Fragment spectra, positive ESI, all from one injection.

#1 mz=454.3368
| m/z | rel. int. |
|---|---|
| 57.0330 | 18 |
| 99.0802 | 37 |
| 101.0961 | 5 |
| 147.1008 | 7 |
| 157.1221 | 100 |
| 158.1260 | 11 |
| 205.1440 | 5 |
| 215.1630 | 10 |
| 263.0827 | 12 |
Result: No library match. Formula candidates: C22H48NO8+ (score 0.50, explains 67%). If right, neutral C22H44O8, [M+NH4]+. Under C22H48NO8+: fragment formulas: 205.1440 C10H21O4+, 157.1221 C9H17O2+, 147.1008 C7H15O3+, 101.0961 C6H13O+, 99.0802 C6H11O+, 57.0330 C3H5O+. Retention 493 s.

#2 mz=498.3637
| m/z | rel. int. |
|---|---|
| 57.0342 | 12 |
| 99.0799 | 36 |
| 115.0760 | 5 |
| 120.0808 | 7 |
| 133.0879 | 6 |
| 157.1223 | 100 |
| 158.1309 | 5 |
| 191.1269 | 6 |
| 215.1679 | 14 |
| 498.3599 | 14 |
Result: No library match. Formula candidates: C24H52NO9+ (score 0.77, explains 86%). If right, neutral C24H48O9, [M+NH4]+. Under C24H52NO9+: main product ions: 157.1223 C9H17O2+, 115.0760 C6H11O2+, 99.0799 C6H11O+, 57.0342 C3H5O+. Retention 496 s.

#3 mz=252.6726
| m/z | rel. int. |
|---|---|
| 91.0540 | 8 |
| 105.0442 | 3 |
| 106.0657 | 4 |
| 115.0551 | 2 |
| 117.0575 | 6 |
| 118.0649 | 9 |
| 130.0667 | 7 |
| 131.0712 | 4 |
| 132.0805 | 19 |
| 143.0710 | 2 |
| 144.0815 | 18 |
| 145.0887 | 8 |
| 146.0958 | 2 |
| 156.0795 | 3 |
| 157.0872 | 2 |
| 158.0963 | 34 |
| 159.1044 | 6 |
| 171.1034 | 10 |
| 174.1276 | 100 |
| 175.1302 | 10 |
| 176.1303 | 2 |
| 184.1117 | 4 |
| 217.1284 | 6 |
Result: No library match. No formula scored well. Retention 508 s.

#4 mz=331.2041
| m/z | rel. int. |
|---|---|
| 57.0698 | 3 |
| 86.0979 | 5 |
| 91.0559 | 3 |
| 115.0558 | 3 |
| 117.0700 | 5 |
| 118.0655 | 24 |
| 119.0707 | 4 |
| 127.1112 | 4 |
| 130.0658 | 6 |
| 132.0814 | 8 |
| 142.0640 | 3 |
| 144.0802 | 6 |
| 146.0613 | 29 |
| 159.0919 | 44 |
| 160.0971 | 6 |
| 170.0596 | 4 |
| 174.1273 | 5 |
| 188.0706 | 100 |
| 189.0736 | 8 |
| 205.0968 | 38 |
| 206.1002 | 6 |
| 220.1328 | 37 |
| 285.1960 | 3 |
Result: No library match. No formula scored well. Fragments with one fitting formula: 132.0814 C9H10N+, 130.0658 C9H8N+, 118.0655 C8H8N+, 117.0700 C9H9+. Retention 510 s.

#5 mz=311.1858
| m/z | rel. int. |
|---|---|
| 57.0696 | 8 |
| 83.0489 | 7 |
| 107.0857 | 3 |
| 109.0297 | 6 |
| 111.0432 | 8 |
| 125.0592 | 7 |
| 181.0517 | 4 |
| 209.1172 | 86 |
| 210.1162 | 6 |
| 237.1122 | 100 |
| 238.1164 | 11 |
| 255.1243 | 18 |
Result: Likely formula C17H26O5 ([M+H]+, ion C17H27O5+). Estimated probability 0.81. Retention 511 s.
Peak assignments: 57.0696 = C4H9+; 83.0489 = C5H7O+; 111.0432 = C6H7O2+; 125.0592 = C7H9O2+; 209.1172 = C12H17O3+; 237.1122 = C13H17O4+ (loss of C4H10O)

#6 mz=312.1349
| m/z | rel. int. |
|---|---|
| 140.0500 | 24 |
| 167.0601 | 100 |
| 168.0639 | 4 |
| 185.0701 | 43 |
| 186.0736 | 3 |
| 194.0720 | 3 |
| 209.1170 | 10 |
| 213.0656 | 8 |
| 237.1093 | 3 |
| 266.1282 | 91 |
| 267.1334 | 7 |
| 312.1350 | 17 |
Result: [M+H]+ of C17H17N3O3; best candidate, uncertain: CC(C)C(NC(=O)c1cc2c(cn1)[nH]c1ccccc12)C(=O)O. Estimated probability 0.56. Retention 513 s.
Peak assignments: 140.0500 = C10H6N+; 167.0601 = C11H7N2+; 185.0701 = C11H9N2O+; 213.0656 = C12H9N2O2+ (loss of C5H9NO); 266.1282 = C16H16N3O+ (loss of CH2O2); 312.1350 = precursor
Candidates for C17H17N3O3 [M+H]+, with the chance of each: CC(C)C(NC(=O)c1cc2c(cn1)[nH]c1ccccc12)C(=O)O 0.56; CC(C)C(NC(=O)c1nccc2c1[nH]c1ccccc12)C(=O)O (in silico) 0.05; something else 0.39

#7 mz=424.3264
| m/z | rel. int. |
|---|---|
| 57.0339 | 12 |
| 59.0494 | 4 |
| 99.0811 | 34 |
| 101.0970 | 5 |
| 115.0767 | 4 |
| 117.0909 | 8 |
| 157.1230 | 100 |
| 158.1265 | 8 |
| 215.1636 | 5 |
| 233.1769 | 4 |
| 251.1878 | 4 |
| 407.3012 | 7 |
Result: [M+NH4]+ of C21H42O7; best candidate, uncertain: C=CCOCC(C)OCC(C)OCC(C)OCC(C)OCC(C)OCC(C)O. Estimated probability 0.60. Retention 513 s.
Peak assignments: 57.0339 = C3H5O+; 59.0494 = C3H7O+; 99.0811 = C6H11O+; 101.0970 = C6H13O+; 117.0909 = C6H13O2+; 157.1230 = C9H17O2+; 215.1636 = C12H23O3+; 407.3012 = C21H43O7+ (loss of NH3)
Candidates for C21H42O7 [M+NH4]+, with the chance of each: C=CCOCC(C)OCC(C)OCC(C)OCC(C)OCC(C)OCC(C)O 0.60; something else 0.40

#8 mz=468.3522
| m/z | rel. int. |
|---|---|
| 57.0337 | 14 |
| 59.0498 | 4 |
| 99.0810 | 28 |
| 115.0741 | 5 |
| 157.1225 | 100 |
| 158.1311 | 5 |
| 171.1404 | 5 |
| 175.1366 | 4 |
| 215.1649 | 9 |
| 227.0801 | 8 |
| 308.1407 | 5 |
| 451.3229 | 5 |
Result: Likely formula C23H46O8 ([M+NH4]+, ion C23H50NO8+). Estimated probability 0.77. Retention 515 s.
Peak assignments: 57.0337 = C3H5O+; 59.0498 = C3H7O+; 99.0810 = C6H11O+; 157.1225 = C9H17O2+; 215.1649 = C12H23O3+

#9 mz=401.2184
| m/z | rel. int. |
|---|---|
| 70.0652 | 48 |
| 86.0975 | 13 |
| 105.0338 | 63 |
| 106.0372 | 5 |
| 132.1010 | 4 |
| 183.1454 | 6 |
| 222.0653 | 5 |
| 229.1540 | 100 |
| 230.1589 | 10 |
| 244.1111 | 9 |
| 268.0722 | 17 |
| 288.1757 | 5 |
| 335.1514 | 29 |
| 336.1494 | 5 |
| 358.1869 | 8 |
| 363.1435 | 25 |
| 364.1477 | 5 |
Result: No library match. Formula candidates: C21H29N4O4+ (score 0.25, explains 57%). Fragments with one fitting formula: 70.0652 C4H8N+. Often a marker: 70.0652 (proline immonium); isomers are possible. Retention 524 s.

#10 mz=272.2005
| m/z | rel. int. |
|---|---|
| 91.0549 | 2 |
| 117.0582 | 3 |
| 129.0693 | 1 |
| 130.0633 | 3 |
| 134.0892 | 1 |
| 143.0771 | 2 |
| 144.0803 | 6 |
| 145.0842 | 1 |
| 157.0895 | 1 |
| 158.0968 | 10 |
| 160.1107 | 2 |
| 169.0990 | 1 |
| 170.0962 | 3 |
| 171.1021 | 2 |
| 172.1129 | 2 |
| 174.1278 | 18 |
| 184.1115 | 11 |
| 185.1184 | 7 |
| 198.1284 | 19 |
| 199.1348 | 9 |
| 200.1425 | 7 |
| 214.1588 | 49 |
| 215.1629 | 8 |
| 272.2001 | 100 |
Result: Ion formula probably C18H26NO+. A better scan would help confirm this. Estimated probability 0.82. Retention 534 s.
Peak assignments: 144.0803 = C10H10N+; 158.0968 = C11H12N+; 170.0962 = C12H12N+; 174.1278 = C12H16N+ (loss of C6H10O); 184.1115 = C13H14N+ (loss of C5H12O); 198.1284 = C14H16N+ (loss of C4H10O); 199.1348 = C14H17N+•; 214.1588 = C15H20N+ (loss of C3H6O); 272.2001 = precursor

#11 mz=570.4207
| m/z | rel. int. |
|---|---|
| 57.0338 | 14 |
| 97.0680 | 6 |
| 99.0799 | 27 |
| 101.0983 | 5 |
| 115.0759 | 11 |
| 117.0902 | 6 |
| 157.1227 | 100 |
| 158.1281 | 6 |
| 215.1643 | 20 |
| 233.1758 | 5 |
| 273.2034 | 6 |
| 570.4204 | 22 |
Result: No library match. No formula scored well. Fragments with one fitting formula: 157.1227 C9H17O2+, 115.0759 C6H11O2+, 57.0338 C3H5O+. Retention 535 s.

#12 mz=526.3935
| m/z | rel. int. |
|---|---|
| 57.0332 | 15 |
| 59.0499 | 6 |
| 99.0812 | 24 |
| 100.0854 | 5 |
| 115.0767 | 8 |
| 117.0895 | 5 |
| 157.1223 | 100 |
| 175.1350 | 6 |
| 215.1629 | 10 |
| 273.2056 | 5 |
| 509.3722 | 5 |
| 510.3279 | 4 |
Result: Likely formula C26H52O9 ([M+NH4]+, ion C26H56NO9+). Estimated probability 0.86. Retention 537 s.
Peak assignments: 57.0332 = C3H5O+; 59.0499 = C3H7O+; 99.0812 = C6H11O+; 157.1223 = C9H17O2+; 273.2056 = C15H29O4+

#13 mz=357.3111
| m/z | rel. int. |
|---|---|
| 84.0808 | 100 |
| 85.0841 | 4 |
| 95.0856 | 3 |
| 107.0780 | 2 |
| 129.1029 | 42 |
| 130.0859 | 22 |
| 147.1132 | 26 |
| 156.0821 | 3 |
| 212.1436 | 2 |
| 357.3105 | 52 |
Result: Likely formula C20H40N2O3 ([M+H]+, ion C20H41N2O3+). Likely class: Carboxylic acids and derivatives. Estimated probability 0.98. Retention 540 s.
Peak assignments: 84.0808 = C5H10N+; 129.1029 = C6H13N2O+; 130.0859 = C6H12NO2+; 147.1132 = C6H15N2O2+; 357.3105 = precursor
Candidates for C20H40N2O3 [M+H]+, with the chance of each: N6-myristoyl lysine, CCCCCCCCCCCCCC(=O)NCCCCC(N)C(=O)O 0.13; Lys-C14:0, CCCCCCCCCCCCCC(=O)NC(CCCCN)C(=O)O 0.13; something else 0.74

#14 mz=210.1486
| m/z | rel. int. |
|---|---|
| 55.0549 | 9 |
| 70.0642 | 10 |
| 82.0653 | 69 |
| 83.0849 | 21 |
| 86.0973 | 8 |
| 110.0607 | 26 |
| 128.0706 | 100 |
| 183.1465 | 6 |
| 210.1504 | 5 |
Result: Likely formula C12H19NO2 ([M+H]+, ion C12H20NO2+). Estimated probability 0.87. Retention 542 s.
Peak assignments: 55.0549 = C4H7+; 70.0642 = C4H8N+; 82.0653 = C5H8N+; 83.0849 = C6H11+; 86.0973 = C5H12N+; 110.0607 = C6H8NO+; 128.0706 = C6H10NO2+ (loss of C6H10); 210.1504 = precursor

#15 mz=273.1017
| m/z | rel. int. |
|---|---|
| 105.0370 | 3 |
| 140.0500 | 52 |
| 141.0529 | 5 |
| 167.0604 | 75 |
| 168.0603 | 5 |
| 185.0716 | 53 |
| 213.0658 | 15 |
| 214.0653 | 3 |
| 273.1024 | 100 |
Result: [M+H]+ of C18H12N2O; best candidate, uncertain: phenyl(9H-pyrido[3,4-b]indol-1-yl)methanone, O=C(c1ccccc1)c1nccc2c1[nH]c1ccccc12. Estimated probability 0.68. Retention 549 s.
Peak assignments: 140.0500 = C10H6N+; 167.0604 = C11H7N2+; 185.0716 = C11H9N2O+ (loss of C7H4); 273.1024 = precursor
Candidates for C18H12N2O [M+H]+, with the chance of each: phenyl(9H-pyrido[3,4-b]indol-1-yl)methanone, O=C(c1ccccc1)c1nccc2c1[nH]c1ccccc12 0.68; something else 0.32

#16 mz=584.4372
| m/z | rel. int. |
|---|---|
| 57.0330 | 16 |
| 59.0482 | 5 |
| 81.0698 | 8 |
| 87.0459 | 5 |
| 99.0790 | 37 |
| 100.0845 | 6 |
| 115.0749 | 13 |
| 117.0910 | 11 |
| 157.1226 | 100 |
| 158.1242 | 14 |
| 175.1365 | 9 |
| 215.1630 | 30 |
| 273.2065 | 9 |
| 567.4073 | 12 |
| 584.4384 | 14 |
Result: Likely formula C29H58O10 ([M+NH4]+, ion C29H62NO10+). Estimated probability 0.81. Retention 554 s.
Peak assignments: 57.0330 = C3H5O+; 59.0482 = C3H7O+; 81.0698 = C6H9+; 115.0749 = C6H11O2+; 117.0910 = C6H13O2+; 157.1226 = C9H17O2+; 273.2065 = C15H29O4+; 584.4384 = precursor
Candidates for C29H58O10 [M+NH4]+, with the chance of each: C=COC(C)COC(C)COC(C)COC(C)COC(C)COC(C)COC(C)COC(C)COC(C)CO 0.14; C=COCC(C)OCC(C)OCC(C)OCC(C)OCC(C)OCC(C)OCC(C)OCC(C)OCC(C)O (in silico) 0.03; something else 0.83

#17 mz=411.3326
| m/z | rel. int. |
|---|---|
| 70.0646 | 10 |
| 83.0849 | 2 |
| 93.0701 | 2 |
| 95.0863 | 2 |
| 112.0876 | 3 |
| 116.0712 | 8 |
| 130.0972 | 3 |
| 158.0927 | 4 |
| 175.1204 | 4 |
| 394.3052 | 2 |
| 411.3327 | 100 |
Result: A weak lead: FA 16:1 amide of arginine, C22H42N4O3, [M+H]+. Estimated probability 0.64. Retention 557 s.
Peak assignments: 70.0646 = C4H8N+; 83.0849 = C6H11+; 93.0701 = C7H9+; 95.0863 = C7H11+; 112.0876 = C5H10N3+; 116.0712 = C5H10NO2+; 130.0972 = C5H12N3O+; 158.0927 = C6H12N3O2+; 394.3052 = C22H40N3O3+ (loss of NH3); 411.3327 = precursor

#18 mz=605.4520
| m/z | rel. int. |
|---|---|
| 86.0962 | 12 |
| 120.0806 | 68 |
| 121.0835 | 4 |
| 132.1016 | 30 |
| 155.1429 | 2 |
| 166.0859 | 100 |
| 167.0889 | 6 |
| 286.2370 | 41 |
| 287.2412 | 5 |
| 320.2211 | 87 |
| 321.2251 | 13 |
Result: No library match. No formula scored well. Fragments with one fitting formula: 120.0806 C8H10N+, 86.0962 C5H12N+. Often a marker: 120.0806 (phenylalanine immonium); isomers are possible. Retention 562 s.

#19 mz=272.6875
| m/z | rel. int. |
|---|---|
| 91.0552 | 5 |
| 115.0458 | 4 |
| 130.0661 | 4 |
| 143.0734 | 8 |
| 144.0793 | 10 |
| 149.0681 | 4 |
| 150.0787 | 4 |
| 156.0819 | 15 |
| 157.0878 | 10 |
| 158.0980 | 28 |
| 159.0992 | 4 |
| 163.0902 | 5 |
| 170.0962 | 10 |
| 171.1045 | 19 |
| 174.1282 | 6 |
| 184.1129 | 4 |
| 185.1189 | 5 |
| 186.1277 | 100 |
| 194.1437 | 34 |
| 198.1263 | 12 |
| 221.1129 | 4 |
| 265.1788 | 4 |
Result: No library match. No formula scored well. Retention 571 s.

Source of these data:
Mass spectrometer: ESI-qQTOF Impact II
Preparation in this study: Cultures 7 days at 28 C, ethyl acetate extraction; 2 ul injected on BEH C18 column, water/acetonitrile gradient with formic acid; Bruker Impact II QqTOF, positive mode, data-dependent MS/MS.
Medium: TSB
Method: positive mode UPLC-MS/MS
Run type: medium control
Extract: ethyl acetate crude extract
Title: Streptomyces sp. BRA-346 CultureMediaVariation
